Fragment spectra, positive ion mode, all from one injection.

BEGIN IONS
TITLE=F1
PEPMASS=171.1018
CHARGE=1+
55.055 112 C4H7+
69.070 213 C5H9+
72.081 70
79.054 102 C6H7+ loss of C3H8O3
83.086 273 C6H11+ loss of C3H4O3
88.953 222
89.071 119
93.070 267 C7H9+ loss of C2H6O3
97.065 109 C6H9O+ loss of C3H6O2
100.112 999
107.086 305 C8H11+ loss of CH2O2 + H2O
109.101 112 C8H13+ loss of CH2O3
110.068 109
111.044 143 C6H7O2+ loss of C3H8O
111.081 985 C7H11O+ loss of C2H4O2
113.060 130 C6H9O2+ loss of C3H6O
125.096 671 C8H13O+ loss of CH2O2
153.091 283 C9H13O2+ loss of H2O
END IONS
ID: Ion C9H15O3+, likely [M+H]+ of C9H14O3; structure open. It comes off at 3.8 min.

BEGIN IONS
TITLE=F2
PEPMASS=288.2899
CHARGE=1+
57.070 93 C4H9+
70.066 32 C4H8N+
71.086 78 C5H11+
85.101 48 C6H13+
88.076 103 C4H10NO+
95.086 23 C7H11+
97.065 33 C6H9O+
99.044 24
106.086 435 C4H12NO2+
111.081 23 C7H11O+
113.060 51
114.063 21
121.065 32
123.081 35
163.112 186
179.107 35
246.150 23
288.290 999 C17H38NO2+ precursor
END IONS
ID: Tentative composition C17H38NO2+. It comes off at 4.5 min.
Chance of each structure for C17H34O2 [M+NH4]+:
- 0.28 Methyl hexadecanoate, CCCCCCCCCCCCCCCC(=O)OC
- 0.05 FA 17:0, CCCCCCCCCCCCCCCCC(=O)O
- 0.67 something else

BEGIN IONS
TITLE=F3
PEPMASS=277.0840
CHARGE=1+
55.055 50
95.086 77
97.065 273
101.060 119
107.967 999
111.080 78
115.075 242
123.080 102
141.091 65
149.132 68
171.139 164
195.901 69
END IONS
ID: Tentative composition C13H18KO4+. Another ion of the same compound would help confirm this. Some main peaks are unassigned, so the spectrum may be mixed. It comes off at 4.0 min.

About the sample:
Organism or sample type: Homo sapiens
Instrument: Q Exactive
Study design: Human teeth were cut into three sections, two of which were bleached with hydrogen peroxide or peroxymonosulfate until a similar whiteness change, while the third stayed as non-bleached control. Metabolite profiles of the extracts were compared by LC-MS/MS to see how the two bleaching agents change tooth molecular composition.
Material: tooth crown (enamel and dentin)
Treatment: hydrogen peroxide bleaching
Method: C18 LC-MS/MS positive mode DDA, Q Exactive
Data set: phase 3 300 human teeth samples
